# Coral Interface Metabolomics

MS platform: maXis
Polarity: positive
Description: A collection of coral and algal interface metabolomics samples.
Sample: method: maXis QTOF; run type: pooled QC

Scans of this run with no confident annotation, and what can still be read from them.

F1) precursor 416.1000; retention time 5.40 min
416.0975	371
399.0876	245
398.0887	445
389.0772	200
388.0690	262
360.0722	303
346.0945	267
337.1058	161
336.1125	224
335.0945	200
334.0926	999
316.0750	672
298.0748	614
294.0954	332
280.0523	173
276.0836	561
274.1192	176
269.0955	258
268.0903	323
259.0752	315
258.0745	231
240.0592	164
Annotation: Losses from the precursor: H2O to 398.0887, C2H4 to 388.0690. No formula scored well. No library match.

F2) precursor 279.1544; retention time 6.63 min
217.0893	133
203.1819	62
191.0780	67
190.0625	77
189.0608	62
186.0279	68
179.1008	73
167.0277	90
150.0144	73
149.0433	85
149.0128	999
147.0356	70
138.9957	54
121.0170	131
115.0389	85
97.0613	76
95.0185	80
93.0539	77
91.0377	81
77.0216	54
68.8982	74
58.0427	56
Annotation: No formula scored well. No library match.

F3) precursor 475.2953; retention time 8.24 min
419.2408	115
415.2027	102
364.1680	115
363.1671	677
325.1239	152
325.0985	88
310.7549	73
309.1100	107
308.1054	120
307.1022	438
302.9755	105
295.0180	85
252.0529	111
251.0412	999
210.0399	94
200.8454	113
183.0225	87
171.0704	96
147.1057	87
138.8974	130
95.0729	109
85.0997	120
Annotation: Tentative composition C30H39N2O3+. This ion alone may not settle the call. Much of the strong signal is not assigned to this ion.

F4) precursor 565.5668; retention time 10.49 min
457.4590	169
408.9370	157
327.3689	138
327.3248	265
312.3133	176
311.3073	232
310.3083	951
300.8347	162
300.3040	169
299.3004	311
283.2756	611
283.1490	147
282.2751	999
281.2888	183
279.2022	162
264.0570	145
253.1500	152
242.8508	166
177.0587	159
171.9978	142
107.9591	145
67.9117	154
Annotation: Tentative composition C36H73N2O2+. This scan alone may not settle the call. Much of the strong signal is not assigned to this ion.

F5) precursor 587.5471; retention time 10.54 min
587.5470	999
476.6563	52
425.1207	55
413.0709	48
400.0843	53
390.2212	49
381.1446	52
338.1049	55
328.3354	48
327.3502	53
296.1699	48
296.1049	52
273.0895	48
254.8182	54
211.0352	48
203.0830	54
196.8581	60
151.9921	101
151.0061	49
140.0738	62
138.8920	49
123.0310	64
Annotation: Tentative composition C36H72N2NaO2+. This ion alone may not settle the call.

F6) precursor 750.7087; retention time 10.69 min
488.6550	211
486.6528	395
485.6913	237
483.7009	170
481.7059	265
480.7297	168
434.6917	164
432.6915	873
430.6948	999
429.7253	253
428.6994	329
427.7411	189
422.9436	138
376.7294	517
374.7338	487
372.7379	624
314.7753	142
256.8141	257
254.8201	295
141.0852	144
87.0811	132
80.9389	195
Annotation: No formula scored well. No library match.

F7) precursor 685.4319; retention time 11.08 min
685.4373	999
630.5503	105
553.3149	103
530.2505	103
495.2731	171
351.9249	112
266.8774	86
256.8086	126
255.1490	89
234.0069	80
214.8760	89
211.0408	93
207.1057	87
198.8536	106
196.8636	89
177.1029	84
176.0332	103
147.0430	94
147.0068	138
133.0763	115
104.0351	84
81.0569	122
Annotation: Tentative composition C42H63NaO4P+. This ion alone may not settle the call.

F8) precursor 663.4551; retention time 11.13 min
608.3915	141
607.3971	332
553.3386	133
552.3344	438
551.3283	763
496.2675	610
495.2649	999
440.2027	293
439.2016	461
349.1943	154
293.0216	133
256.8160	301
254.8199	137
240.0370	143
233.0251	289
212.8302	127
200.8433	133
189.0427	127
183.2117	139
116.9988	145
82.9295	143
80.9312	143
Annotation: Likely formula C42H63O4P ([M+H]+, ion C42H64O4P+).

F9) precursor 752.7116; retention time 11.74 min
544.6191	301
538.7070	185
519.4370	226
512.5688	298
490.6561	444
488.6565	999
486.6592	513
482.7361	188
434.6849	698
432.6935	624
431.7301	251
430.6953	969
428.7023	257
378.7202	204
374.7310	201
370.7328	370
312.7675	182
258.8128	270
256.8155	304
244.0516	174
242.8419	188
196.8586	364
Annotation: Tentative composition C47H94NO5+. Much of the strong signal is not assigned to this ion.

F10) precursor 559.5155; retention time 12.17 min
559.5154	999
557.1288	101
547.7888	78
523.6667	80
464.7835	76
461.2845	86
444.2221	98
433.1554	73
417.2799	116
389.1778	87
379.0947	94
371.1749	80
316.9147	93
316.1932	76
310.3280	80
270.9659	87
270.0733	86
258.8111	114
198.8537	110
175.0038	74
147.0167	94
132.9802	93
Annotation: Tentative composition C34H68N2NaO2+. This ion alone may not settle the call.

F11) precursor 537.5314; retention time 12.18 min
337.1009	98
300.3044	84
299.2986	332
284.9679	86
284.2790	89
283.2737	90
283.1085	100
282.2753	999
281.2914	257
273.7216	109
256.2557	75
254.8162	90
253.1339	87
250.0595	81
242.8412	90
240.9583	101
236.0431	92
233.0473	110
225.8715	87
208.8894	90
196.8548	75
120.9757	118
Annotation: Tentative composition C34H69N2O2+. This scan alone may not settle the call. Much of the strong signal is not assigned to this ion.

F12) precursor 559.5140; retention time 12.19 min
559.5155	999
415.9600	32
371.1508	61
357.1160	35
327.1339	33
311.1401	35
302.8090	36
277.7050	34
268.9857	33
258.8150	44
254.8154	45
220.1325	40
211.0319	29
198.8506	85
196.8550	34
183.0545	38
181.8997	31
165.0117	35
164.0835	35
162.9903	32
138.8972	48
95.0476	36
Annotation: Tentative composition C34H68N2NaO2+. This ion alone may not settle the call.

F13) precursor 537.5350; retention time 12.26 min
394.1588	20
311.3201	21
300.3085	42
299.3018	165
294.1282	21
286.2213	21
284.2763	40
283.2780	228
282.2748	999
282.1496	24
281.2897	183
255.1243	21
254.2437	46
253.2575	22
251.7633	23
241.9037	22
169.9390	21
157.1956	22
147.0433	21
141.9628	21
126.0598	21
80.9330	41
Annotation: Tentative composition C34H69N2O2+. This scan alone may not settle the call. Much of the strong signal is not assigned to this ion.
